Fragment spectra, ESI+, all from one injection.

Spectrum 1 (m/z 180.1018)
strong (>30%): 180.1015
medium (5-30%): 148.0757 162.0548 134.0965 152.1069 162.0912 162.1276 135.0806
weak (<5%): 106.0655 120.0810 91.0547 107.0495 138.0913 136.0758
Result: Likely formula C10H13NO2 ([M+H]+, ion C10H14NO2+). It comes off at 131 s.
Peak formulas, by exact mass: 91.0547: C7H7+ (loss of C3H7NO2); 106.0655: C7H8N+ (loss of C3H6O2); 107.0495: C7H7O+ (loss of C3H7NO); 120.0810: C8H10N+ (loss of C2H4O2); 134.0965: C9H12N+ (loss of CH2O2); 135.0806: C9H11O+ (loss of CH3NO); 136.0758: C8H10NO+ (loss of C2H4O); 138.0913: C8H12NO+ (loss of C2H2O); 148.0757: C9H10NO+ (loss of CH4O); 152.1069: C9H14NO+ (loss of CO); 162.0912: C10H12NO+ (loss of H2O); 180.1015: C10H14NO2+ (precursor)

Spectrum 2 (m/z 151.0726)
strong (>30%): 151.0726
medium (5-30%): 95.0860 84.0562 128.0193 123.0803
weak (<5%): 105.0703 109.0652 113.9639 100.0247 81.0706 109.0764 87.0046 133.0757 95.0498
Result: Best ion formula, uncertain: C5H7N6+. May be an in-source fragment. It comes off at 132 s.

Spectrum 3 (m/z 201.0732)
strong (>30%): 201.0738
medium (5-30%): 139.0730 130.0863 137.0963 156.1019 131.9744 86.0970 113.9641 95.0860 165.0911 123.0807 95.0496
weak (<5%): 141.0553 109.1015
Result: No formula scored well. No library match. It comes off at 133 s.

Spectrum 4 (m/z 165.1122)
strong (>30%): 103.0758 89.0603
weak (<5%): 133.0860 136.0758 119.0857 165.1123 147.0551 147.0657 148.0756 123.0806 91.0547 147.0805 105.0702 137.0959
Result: [M+H]+ of C7H16O4, probably Triethylene glycol monomethyl ether, COCCOCCOCCO. Class: Organooxygen compounds. It comes off at 136 s.
Peak formulas, by exact mass: 89.0603: C4H9O2+ (loss of C3H8O2); 103.0758: C5H11O2+ from *CCOCCOC; 165.1123: C7H17O4+ (precursor)
Candidates for C7H16O4 [M+H]+, with the chance of each: Triethylene glycol monomethyl ether, COCCOCCOCCO: 74%; other: 26%

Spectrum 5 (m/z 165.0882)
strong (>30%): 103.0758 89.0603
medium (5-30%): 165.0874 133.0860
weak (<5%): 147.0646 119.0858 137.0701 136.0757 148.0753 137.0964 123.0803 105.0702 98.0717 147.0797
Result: By mass alone: 103.0758 C5H11O2+. No formula scored well. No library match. It comes off at 138 s.

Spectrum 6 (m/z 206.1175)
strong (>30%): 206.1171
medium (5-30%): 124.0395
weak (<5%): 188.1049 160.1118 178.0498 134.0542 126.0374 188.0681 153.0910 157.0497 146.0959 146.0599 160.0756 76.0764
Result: Likely formula C12H15NO2 ([M+H]+, ion C12H16NO2+). It comes off at 139 s.
Peak formulas, by exact mass: 76.0764: C3H10NO+; 124.0395: C6H6NO2+ (loss of C6H10); 146.0599: C9H8NO+ (loss of C3H8O); 146.0959: C10H12N+ (loss of C2H4O2); 153.0910: C9H13O2+ (loss of C3H3N); 160.0756: C10H10NO+ (loss of C2H6O); 160.1118: C11H14N+ (loss of CH2O2); 206.1171: C12H16NO2+ (precursor)

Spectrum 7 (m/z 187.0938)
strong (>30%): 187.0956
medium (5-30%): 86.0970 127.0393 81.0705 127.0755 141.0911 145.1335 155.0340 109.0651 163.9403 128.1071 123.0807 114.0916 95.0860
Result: By mass alone: 127.0393 C6H7O3+, 114.0916 C6H12NO+. No formula scored well. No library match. It comes off at 139 s.

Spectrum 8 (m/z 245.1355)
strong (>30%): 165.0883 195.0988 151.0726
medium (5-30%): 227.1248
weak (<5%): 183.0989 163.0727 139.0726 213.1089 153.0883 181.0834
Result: Likely formula C8H16N6O3 ([M+H]+, ion C8H17N6O3+). It comes off at 143 s.
Peak formulas, by exact mass: 165.0883: C6H9N6+ (loss of C2H8O3); 195.0988: C7H11N6O+ (loss of CH6O2); 227.1248: C8H15N6O2+ (loss of H2O)
Candidates for C8H16N6O3 [M+H]+, with the chance of each: COCNc1nc(NCO)nc(NCOC)n1: 30%; COCN(COC)c1nc(N)nc(NCO)n1: 18%; other: 52%

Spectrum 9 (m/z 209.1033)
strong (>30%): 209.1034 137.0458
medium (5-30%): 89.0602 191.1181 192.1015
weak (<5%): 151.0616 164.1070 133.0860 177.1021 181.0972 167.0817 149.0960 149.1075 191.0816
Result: Best ion formula, uncertain: C9H13N4O2+. It comes off at 150 s.
Peak formulas, by exact mass: 137.0458: C5H5N4O+ (loss of C4H8O); 151.0616: C6H7N4O+ (loss of C3H6O); 209.1034: C9H13N4O2+ (precursor)

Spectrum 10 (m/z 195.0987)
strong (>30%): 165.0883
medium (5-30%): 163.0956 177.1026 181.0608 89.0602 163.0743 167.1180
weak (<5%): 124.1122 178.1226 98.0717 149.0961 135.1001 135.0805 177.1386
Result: Best ion formula, uncertain: C9H16NaO3+. This spectrum alone may not be enough to confirm it. It comes off at 154 s.
Peak formulas, by exact mass: 89.0602: C4H9O2+; 165.0883: C8H14NaO2+ (loss of CH2O)

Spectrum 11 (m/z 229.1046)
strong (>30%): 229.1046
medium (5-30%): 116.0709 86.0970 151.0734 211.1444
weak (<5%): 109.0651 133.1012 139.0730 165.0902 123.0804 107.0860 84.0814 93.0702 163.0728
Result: By mass alone: 93.0702 C7H9+. No formula scored well. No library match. It comes off at 157 s.

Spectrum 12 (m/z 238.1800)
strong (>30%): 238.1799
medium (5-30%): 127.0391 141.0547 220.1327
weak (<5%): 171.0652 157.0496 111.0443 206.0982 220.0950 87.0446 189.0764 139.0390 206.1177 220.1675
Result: Best ion formula, uncertain: C14H24NO2+. This spectrum alone may not be enough to confirm it. It comes off at 159 s.

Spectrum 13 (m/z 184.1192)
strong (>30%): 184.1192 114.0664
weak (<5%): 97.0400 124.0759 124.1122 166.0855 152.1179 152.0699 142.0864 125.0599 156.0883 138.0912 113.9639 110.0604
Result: Tentatively Simazine-2-hydroxy, CCNc1nc(O)nc(NCC)n1 (C7H13N5O, [M+H]+). It comes off at 160 s.
Peak formulas, by exact mass: 97.0400: C4H5N2O+ (loss of C3H9N3); 114.0664: C4H8N3O+ (loss of C3H6N2); 184.1192: C7H14N5O+ (precursor)
Candidates for C7H13N5O [M+H]+, with the chance of each: Simazine-2-hydroxy, CCNc1nc(O)nc(NCC)n1: 53%; other: 47%

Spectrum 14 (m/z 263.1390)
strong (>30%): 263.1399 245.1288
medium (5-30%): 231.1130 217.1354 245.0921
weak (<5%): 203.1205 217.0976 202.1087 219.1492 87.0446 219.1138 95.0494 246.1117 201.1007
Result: Best ion formula, uncertain: C14H19N2O3+. It comes off at 160 s.
Peak formulas, by exact mass: 87.0446: C4H7O2+; 95.0494: C6H7O+; 217.0976: C12H13N2O2+ (loss of C2H6O); 219.1138: C12H15N2O2+ (loss of C2H4O); 219.1492: C13H19N2O+ (loss of CO2); 231.1130: C13H15N2O2+ (loss of CH4O); 245.1288: C14H17N2O2+ (loss of H2O); 246.1117: C14H16NO3+ (loss of NH3); 263.1399: C14H19N2O3+ (precursor)

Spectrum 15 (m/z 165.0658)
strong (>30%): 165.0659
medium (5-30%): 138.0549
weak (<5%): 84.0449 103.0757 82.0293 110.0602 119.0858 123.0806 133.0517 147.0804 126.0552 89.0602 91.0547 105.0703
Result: [M+H]+ of C8H8N2O2, probably ricinine, COc1ccn(C)c(=O)c1C#N. Class: Pyridines and derivatives. It comes off at 161 s.
Peak formulas, by exact mass: 82.0293: C4H4NO+ (loss of C4H5NO); 84.0449: C4H6NO+ (loss of C4H3NO); 91.0547: C7H7+ (loss of CH2N2O2); 110.0602: C6H8NO+ (loss of C2HNO); 126.0552: C6H8NO2+ (loss of C2HN); 138.0549: C7H8NO2+ (loss of HCN); 165.0659: C8H9N2O2+ (precursor)
Candidates for C8H8N2O2 [M+H]+, with the chance of each: ricinine, COc1ccn(C)c(=O)c1C#N: 77%; other: 23%

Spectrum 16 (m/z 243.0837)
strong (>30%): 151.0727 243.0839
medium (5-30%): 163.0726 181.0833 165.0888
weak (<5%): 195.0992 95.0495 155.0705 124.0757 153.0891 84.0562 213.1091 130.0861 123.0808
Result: Best ion formula, uncertain: C9H16NaO6+. Another ion of the same compound would help confirm this. It comes off at 165 s.
Peak formulas, by exact mass: 151.0727: C7H12NaO2+ (loss of C2H4O4); 163.0726: C8H12NaO2+ (loss of CH4O4); 165.0888: C8H14NaO2+ (loss of CH2O4); 181.0833: C8H14NaO3+ (loss of CH2O3); 243.0839: C9H16NaO6+ (precursor)

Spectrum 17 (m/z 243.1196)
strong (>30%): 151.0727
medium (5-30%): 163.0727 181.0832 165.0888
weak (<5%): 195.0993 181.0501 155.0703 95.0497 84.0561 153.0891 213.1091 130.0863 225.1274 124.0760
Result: Best ion formula, uncertain: C8H15N6O3+. It comes off at 165 s.
Peak formulas, by exact mass: 163.0727: C6H7N6+ (loss of C2H8O3); 165.0888: C6H9N6+ (loss of C2H6O3); 181.0832: C6H9N6O+ (loss of C2H6O2)

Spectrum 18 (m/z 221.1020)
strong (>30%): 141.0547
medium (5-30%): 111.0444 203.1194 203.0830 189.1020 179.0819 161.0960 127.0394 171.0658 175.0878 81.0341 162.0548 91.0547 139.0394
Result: Best ion formula, uncertain: C9H17O6+. It comes off at 167 s.
Peak formulas, by exact mass: 81.0341: C5H5O+; 91.0547: C7H7+; 111.0444: C6H7O2+; 127.0394: C6H7O3+ (loss of C3H10O3); 139.0394: C7H7O3+ (loss of C2H10O3); 141.0547: C7H9O3+ (loss of C2H8O3); 171.0658: C8H11O4+ (loss of CH6O2)

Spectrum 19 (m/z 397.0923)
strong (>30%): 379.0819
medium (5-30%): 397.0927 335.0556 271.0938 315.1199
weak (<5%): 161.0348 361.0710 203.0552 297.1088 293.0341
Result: Mass differences fit H2O to 379.0819. Tentative formulas, best first: C19H17ClF3N2O2+ 0.73. Top candidate: [M+H]+ of C19H16ClF3N2O2. Under C19H17ClF3N2O2+: peaks explained: 379.0819 C19H15ClF3N2O+, 335.0556 C17H11ClF3N2+, 315.1199 C19H17F2O2+. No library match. It comes off at 169 s.

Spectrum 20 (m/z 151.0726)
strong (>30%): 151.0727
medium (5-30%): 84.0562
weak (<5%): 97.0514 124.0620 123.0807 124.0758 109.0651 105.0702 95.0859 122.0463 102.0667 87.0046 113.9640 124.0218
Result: Mass differences fit HCN to 124.0620. By mass alone: 109.0651 C7H9O+, 95.0859 C7H11+. No formula scored well. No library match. It comes off at 172 s.

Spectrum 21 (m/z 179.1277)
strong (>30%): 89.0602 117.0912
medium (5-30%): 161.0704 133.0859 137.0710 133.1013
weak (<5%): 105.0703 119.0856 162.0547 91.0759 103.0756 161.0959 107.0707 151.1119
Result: Tentatively 2-[2-(2-Ethoxyethoxy)ethoxy]ethanol, CCOCCOCCOCCO (C8H18O4, [M+H]+). It comes off at 174 s.
Peak formulas, by exact mass: 89.0602: C4H9O2+ (loss of C4H10O2); 117.0912: C6H13O2+ (loss of C2H6O2)
Candidates for C8H18O4 [M+H]+, with the chance of each: 2-[2-(2-Ethoxyethoxy)ethoxy]ethanol, CCOCCOCCOCCO: 57%; 2-(2-(2-ethoxyethoxy)ethoxy)ethanol, COCCOCCOCCOC: 10%; other: 33%

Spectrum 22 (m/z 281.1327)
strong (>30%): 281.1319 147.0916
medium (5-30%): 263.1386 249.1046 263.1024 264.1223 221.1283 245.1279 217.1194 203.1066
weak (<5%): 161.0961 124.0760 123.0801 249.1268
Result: Composition C9H18N6NaO3+; not identified further. Another ion of the same compound would help confirm this. It comes off at 176 s.

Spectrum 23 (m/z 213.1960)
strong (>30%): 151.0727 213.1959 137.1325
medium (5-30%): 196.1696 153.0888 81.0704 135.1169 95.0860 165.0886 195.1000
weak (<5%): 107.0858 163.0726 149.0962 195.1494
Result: Best ion formula, uncertain: C12H25N2O+. It comes off at 181 s.

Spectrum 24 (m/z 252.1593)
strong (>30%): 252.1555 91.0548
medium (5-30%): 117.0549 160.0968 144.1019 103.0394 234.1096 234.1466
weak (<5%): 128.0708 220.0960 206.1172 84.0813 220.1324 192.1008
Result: By mass alone: 160.0968 C7H14NO3+, 144.1019 C7H14NO2+, 128.0708 C6H10NO2+, 117.0549 C5H9O3+, 103.0394 C4H7O3+. No formula scored well. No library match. It comes off at 184 s.

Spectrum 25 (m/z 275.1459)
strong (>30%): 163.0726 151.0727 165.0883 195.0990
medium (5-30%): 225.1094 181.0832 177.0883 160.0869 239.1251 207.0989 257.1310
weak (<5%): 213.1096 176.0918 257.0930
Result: Best ion formula, uncertain: C9H19N6O4+. It comes off at 185 s.
Peak formulas, by exact mass: 163.0726: C6H7N6+; 165.0883: C6H9N6+; 177.0883: C7H9N6+ (loss of C2H10O4); 181.0832: C6H9N6O+ (loss of C3H10O3); 195.0990: C7H11N6O+ (loss of C2H8O3); 207.0989: C8H11N6O+ (loss of CH8O3); 213.1096: C7H13N6O2+ (loss of C2H6O2); 225.1094: C8H13N6O2+ (loss of CH6O2); 239.1251: C9H15N6O2+ (loss of 2 H2O)
Candidates for C9H18N6O4 [M+H]+, with the chance of each: COCN(CO)c1nc(N)nc(N(CO)COC)n1 (in silico): 9%; COCN(COC)c1nc(N)nc(N(CO)CO)n1: 7%; COCNc1nc(NCOC)nc(N(CO)CO)n1: 4%; other: 80%

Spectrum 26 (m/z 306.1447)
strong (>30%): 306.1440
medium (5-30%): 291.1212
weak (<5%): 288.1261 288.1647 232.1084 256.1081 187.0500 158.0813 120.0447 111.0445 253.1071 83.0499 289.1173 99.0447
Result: Best ion formula, uncertain: C15H20N3O4+. A better scan would help confirm this. It comes off at 187 s.
Peak formulas, by exact mass: 83.0499: C5H7O+; 99.0447: C5H7O2+; 111.0445: C6H7O2+; 120.0447: C7H6NO+; 158.0813: C7H12NO3+; 187.0500: C10H7N2O2+; 232.1084: C12H14N3O2+ (loss of C3H6O2); 256.1081: C14H14N3O2+ (loss of CH6O2); 291.1212: C14H17N3O4+•; 306.1440: C15H20N3O4+ (precursor)

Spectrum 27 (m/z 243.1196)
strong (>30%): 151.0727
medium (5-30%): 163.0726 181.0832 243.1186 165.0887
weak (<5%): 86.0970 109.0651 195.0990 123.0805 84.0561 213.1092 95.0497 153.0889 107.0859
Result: Best ion formula, uncertain: C8H15N6O3+. It comes off at 193 s.
Peak formulas, by exact mass: 163.0726: C6H7N6+ (loss of C2H8O3); 165.0887: C6H9N6+ (loss of C2H6O3); 181.0832: C6H9N6O+ (loss of C2H6O2); 243.1186: C8H15N6O3+ (precursor)

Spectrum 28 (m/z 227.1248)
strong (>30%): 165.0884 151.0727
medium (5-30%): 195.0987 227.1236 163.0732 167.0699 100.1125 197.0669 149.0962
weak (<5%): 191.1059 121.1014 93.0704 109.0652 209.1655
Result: Best ion formula, uncertain: C8H15N6O2+. Another ion of the same compound would help confirm this. It comes off at 195 s.
Peak formulas, by exact mass: 163.0732: C6H7N6+ (loss of C2H8O2); 165.0884: C6H9N6+ (loss of C2H6O2); 195.0987: C7H11N6O+ (loss of CH4O); 227.1236: C8H15N6O2+ (precursor)

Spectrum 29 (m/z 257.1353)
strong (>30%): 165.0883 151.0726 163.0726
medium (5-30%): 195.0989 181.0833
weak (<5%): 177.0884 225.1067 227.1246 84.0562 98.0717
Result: Best ion formula, uncertain: C9H17N6O3+. It comes off at 201 s.
Peak formulas, by exact mass: 163.0726: C6H7N6+ (loss of C3H10O3); 165.0883: C6H9N6+ (loss of C3H8O3); 181.0833: C6H9N6O+ (loss of C3H8O2); 195.0989: C7H11N6O+ (loss of C2H6O2)
Candidates for C9H16N6O3 [M+H]+, with the chance of each: COCNc1nc(NCC=O)nc(NCOC)n1: 11%; N-[4,6-bis(methoxymethylamino)-1,3,5-triazin-2-yl]acetamide, COCNc1nc(NCOC)nc(NC(C)=O)n1: 5%; other: 84%

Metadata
Source given for the study: environmental samples
Mass spectrometer: Q Exactive
Preparation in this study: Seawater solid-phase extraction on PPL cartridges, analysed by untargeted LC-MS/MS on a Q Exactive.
Material: coastal sea water DOM
Extract: PPL solid-phase extraction
Project: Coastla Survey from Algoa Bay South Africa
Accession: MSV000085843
